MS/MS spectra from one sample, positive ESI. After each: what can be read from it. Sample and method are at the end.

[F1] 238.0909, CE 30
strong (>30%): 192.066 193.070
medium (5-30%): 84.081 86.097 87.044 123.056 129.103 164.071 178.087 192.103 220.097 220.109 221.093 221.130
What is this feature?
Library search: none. No confident formula. Losses from the precursor: CH3NO to 193.070. Small ions: 87.044 C4H7O2+, 86.097 C5H12N+, 84.081 C5H10N+.

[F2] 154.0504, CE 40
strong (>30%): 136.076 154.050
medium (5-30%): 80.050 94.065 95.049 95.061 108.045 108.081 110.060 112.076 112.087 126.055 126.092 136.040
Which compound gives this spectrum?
Ion C7H8NO3+, likely [M+H]+ of C7H7NO3; structure open.

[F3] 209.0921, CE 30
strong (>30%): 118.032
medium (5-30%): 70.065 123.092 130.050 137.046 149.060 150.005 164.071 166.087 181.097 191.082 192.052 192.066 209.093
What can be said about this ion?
Ion C10H13N2O3+, likely [M+H]+ of C10H12N2O3; structure open.

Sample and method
Mass spectrometer: Thermo Orbitrap Exploris 480
Material: feces
Clinical group: ME/CFS patient
Extract: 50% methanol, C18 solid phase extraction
Sample metadata: condition: MECFS; sample source: Fecal sample; chromatography: Reversed phase; CORTECS UPLC T3 (50 x 2.1mm, 1.6um)
Study: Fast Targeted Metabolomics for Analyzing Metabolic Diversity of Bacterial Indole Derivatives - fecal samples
